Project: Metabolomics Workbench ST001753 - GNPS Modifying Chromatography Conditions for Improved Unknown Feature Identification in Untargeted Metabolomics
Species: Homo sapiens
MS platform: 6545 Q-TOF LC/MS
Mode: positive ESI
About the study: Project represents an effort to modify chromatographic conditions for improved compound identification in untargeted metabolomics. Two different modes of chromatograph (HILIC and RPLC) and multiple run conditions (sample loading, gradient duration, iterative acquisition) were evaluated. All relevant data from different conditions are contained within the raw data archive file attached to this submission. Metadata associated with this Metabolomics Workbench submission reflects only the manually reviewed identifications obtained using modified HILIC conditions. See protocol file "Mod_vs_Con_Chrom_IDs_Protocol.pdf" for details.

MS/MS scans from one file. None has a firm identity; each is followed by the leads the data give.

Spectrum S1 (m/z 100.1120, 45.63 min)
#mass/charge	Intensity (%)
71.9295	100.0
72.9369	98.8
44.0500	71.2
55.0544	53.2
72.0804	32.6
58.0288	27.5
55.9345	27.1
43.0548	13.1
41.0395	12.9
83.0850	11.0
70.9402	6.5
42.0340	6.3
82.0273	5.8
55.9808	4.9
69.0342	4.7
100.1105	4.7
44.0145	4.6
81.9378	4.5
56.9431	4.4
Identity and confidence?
Likely formula C6H13N ([M+H]+, ion C6H14N+). Much of the strong signal is not assigned to this ion.

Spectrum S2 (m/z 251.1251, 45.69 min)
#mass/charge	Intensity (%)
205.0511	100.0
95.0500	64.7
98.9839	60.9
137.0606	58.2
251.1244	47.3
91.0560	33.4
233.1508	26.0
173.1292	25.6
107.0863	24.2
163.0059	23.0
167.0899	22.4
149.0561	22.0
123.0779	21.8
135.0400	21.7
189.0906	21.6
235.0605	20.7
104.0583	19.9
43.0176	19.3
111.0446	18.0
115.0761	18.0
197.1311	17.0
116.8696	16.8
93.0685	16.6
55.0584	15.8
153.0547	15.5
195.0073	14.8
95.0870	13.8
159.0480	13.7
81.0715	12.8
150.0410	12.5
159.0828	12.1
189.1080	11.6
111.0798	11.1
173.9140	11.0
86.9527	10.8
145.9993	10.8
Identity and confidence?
Best ion formula, uncertain: C12H20NaO4+. Confidence 0.52.
Peak assignments: 43.0176: C2H3O+; 95.0500: C6H7O+; 107.0863: C8H11+; 111.0446: C6H7O2+; 111.0798: C7H11O+; 115.0761: C6H11O2+; 123.0779: C6H12NaO+; 135.0400: C6H8NaO2+; 137.0606: C8H9O2+; 149.0561: C7H10NaO2+; 153.0547: C8H9O3+; 251.1244: precursor

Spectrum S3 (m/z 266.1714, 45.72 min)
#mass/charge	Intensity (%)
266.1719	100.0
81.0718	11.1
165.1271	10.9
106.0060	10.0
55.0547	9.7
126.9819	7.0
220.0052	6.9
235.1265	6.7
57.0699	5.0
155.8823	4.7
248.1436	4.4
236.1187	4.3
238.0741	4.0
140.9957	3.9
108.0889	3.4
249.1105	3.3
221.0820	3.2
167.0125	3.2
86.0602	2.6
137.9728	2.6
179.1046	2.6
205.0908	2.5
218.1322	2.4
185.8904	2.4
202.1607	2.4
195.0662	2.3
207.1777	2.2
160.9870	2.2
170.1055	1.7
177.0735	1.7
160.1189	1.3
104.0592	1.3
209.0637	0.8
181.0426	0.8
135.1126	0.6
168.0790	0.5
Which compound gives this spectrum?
The ion is C13H25NNaO3+. This ion alone may not settle the call.

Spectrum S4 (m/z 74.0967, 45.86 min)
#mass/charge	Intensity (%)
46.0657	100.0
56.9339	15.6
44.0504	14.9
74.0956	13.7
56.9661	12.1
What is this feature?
The ion is C4H12N+. Class: Organonitrogen compounds. A better scan would help confirm this. Confidence 0.98.
Peak assignments: 44.0504: C2H6N+; 46.0657: C2H8N+; 74.0956: precursor

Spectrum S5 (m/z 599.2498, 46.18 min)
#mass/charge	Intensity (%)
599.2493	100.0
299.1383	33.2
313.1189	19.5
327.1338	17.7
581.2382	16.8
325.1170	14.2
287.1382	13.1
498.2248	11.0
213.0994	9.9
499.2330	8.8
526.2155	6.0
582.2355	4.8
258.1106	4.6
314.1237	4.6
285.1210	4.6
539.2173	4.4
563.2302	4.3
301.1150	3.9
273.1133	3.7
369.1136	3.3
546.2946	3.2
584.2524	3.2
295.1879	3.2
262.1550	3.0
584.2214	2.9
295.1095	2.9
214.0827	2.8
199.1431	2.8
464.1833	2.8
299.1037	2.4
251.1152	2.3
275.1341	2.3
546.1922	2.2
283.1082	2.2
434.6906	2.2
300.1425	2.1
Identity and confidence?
Likely formula C33H34N4O7 ([M+H]+, ion C33H35N4O7+). Class: Tetrapyrroles and derivatives. Confidence 0.82.
Peak assignments: 199.1431: C10H19N2O2+; 214.0827: C8H12N3O4+; 262.1550: C14H20N3O2+; 275.1341: C10H19N4O5+; 283.1082: C16H15N2O3+; 287.1382: C16H19N2O3+; 299.1383: C17H19N2O3+; 325.1170: C18H17N2O4+; 327.1338: C18H19N2O4+; 369.1136: C24H17O4+; 499.2330: C29H31N4O4+; 539.2173: C32H31N2O6+; 563.2302: C33H31N4O5+; 581.2382: C33H33N4O6+; 599.2493: precursor

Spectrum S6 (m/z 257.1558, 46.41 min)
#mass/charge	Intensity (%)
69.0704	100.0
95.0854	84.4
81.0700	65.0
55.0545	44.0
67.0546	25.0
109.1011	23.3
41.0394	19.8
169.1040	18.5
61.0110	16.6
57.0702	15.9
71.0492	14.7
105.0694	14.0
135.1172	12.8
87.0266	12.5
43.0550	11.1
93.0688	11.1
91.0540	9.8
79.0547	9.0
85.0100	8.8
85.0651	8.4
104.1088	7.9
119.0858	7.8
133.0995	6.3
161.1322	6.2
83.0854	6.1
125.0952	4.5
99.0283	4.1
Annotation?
Best ion formula, uncertain: C14H25O2S+. Confidence 0.72.
Peak assignments: 41.0394: C3H5+; 43.0550: C3H7+; 55.0545: C4H7+; 57.0702: C4H9+; 61.0110: C2H5S+; 67.0546: C5H7+; 69.0704: C5H9+; 71.0492: C4H7O+; 79.0547: C6H7+; 81.0700: C6H9+; 83.0854: C6H11+; 85.0100: C4H5S+; 85.0651: C5H9O+; 87.0266: C4H7S+; 91.0540: C7H7+; 93.0688: C7H9+; 95.0854: C7H11+; 105.0694: C8H9+; 109.1011: C8H13+; 119.0858: C9H11+; 125.0952: C8H13O+; 133.0995: C10H13+; 135.1172: C10H15+; 161.1322: C12H17+; 169.1040: C10H17S+

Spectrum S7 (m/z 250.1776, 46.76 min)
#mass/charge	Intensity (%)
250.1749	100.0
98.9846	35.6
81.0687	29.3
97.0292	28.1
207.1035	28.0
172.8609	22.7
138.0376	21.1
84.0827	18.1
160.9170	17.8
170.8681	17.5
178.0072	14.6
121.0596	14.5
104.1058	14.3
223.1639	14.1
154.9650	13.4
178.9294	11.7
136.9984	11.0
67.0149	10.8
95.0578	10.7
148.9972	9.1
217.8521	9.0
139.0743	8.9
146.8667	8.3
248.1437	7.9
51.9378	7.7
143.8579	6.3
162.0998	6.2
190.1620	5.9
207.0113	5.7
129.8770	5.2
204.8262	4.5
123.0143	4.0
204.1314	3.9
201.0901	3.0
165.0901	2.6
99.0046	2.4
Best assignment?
The ion is C13H25NNaO2+. This ion alone may not settle the call.

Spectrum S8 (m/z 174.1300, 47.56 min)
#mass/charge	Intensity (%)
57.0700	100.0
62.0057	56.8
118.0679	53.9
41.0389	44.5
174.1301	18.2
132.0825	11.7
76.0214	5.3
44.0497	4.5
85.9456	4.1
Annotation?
Likely formula C9H19NS ([M+H]+, ion C9H20NS+). Confidence 0.89.
Peak assignments: 41.0389: C3H5+; 44.0497: C2H6N+; 57.0700: C4H9+; 62.0057: CH4NS+; 76.0214: C2H6NS+; 118.0679: C5H12NS+; 132.0825: C6H14NS+; 174.1301: precursor
Candidates for C9H19NS [M+H]+, with the chance of each: N,N-dibutylmethanethioamide, CCCCN(C=S)CCCC 22%; other 78%

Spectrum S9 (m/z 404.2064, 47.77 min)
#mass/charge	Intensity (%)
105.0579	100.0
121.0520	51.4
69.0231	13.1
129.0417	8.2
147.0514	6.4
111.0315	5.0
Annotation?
Formula candidates: C22H30NO6+ (score 0.38, explains 80%).

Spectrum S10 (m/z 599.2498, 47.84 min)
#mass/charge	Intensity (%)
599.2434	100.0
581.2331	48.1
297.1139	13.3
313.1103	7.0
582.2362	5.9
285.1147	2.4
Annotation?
Likely formula C33H34N4O7 ([M+H]+, ion C33H35N4O7+). Class: Tetrapyrroles and derivatives. Confidence 0.86.
Peak assignments: 285.1147: C18H13N4+; 313.1103: C19H13N4O+; 581.2331: C33H33N4O6+; 599.2434: precursor

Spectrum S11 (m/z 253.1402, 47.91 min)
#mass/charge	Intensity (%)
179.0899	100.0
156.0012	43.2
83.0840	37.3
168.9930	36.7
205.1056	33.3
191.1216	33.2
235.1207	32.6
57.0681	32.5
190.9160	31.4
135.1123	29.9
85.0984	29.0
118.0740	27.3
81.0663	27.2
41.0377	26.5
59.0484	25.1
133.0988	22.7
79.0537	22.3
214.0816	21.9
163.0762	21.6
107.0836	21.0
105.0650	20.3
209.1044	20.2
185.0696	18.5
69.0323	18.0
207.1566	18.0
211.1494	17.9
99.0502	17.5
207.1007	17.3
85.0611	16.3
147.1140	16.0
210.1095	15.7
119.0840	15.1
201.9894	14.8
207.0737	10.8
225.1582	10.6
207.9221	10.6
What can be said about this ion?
Precursor loses C6H10O4 to 107.0836. Small ions: 83.0840 C6H11+, 59.0484 C3H7O+, 41.0377 C3H5+.

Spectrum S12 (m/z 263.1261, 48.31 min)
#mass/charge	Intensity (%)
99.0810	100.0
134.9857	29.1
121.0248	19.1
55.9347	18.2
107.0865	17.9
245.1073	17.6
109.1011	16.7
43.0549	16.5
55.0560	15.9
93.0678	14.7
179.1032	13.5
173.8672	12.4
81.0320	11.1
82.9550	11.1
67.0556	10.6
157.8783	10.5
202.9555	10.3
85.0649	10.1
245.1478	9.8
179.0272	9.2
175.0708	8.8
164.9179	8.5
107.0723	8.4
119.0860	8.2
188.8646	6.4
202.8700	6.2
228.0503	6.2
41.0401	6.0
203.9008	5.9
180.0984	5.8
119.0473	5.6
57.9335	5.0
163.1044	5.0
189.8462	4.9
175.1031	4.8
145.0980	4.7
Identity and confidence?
Small ions: 119.0860 C9H11+, 109.1011 C8H13+, 107.0865 C8H11+, 67.0556 C5H7+, 43.0549 C3H7+.

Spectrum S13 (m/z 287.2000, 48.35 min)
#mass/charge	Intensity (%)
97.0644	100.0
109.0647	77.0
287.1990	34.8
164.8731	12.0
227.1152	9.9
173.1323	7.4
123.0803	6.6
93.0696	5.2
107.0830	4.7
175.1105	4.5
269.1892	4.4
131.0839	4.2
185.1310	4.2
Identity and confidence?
[M+H]+ of C19H26O2; best candidate, uncertain: 4-Androstene-3,17-dione, CC12CCC3C(CCC4=CC(=O)CCC43C)C1CCC2=O. Class: Steroids and steroid derivatives. Confidence 0.59.
Peak assignments: 93.0696: C7H9+; 97.0644: C6H9O+; 109.0647: C7H9O+; 123.0803: C8H11O+; 131.0839: C10H11+; 173.1323: C13H17+; 175.1105: C12H15O+; 185.1310: C14H17+; 269.1892: C19H25O+; 287.1990: precursor
Candidates for C19H26O2 [M+H]+, with the chance of each: 4-Androstene-3,17-dione, CC12CCC3C(CCC4=CC(=O)CCC43C)C1CCC2=O 59%; CC1C(=O)CCC2C1CC1C2CCC2=CC(=O)CCC21C 4%; other 37%

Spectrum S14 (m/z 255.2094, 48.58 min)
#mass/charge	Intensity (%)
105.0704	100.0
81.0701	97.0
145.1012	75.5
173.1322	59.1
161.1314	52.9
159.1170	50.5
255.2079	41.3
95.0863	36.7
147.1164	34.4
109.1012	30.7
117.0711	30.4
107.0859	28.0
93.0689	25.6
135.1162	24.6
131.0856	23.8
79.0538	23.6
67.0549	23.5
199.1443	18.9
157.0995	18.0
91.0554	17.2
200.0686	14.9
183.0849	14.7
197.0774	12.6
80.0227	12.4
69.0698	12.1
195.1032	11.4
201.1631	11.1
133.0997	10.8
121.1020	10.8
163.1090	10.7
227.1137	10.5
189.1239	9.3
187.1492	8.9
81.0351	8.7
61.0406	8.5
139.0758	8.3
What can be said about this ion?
Best ion formula, uncertain: C19H27+. Confidence 0.84.
Peak assignments: 67.0549: C5H7+; 69.0698: C5H9+; 79.0538: C6H7+; 81.0701: C6H9+; 91.0554: C7H7+; 93.0689: C7H9+; 95.0863: C7H11+; 105.0704: C8H9+; 107.0859: C8H11+; 109.1012: C8H13+; 117.0711: C9H9+; 121.1020: C9H13+; 131.0856: C10H11+; 133.0997: C10H13+; 135.1162: C10H15+; 145.1012: C11H13+; 147.1164: C11H15+; 157.0995: C12H13+; 159.1170: C12H15+; 161.1314: C12H17+; 173.1322: C13H17+; 187.1492: C14H19+; 201.1631: C15H21+; 255.2079: precursor

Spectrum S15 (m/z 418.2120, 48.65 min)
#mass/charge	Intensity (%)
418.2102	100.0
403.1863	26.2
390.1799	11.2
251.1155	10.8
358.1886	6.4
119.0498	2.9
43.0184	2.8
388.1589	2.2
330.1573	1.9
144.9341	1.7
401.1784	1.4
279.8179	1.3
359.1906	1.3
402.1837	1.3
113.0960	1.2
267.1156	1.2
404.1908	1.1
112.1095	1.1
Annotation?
Precursor loses C2H4 to 390.1799, C2H4O2 to 358.1886. Small ions: 43.0184 C2H3O+. Formula candidates: C25H28N3O3+ (score 0.42, explains 76%).

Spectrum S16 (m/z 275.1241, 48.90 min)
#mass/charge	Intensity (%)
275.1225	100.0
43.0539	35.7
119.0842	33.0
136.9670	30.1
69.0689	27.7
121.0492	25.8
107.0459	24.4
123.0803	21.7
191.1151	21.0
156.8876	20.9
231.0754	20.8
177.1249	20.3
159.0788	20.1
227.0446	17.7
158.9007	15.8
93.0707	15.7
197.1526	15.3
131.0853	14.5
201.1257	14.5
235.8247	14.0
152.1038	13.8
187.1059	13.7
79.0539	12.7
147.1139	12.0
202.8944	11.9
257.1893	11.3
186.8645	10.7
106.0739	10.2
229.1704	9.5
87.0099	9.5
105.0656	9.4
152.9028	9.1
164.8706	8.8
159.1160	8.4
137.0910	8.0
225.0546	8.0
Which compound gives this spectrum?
Best ion formula, uncertain: C14H20NaO4+. This ion alone may not settle the call. Confidence 0.61.
Peak assignments: 43.0539: C3H7+; 69.0689: C5H9+; 79.0539: C6H7+; 93.0707: C7H9+; 107.0459: C5H8NaO+; 121.0492: C4H9O4+; 123.0803: C8H11O+; 131.0853: C10H11+; 159.1160: C12H15+; 177.1249: C10H18NaO+; 201.1257: C12H18NaO+; 275.1225: precursor
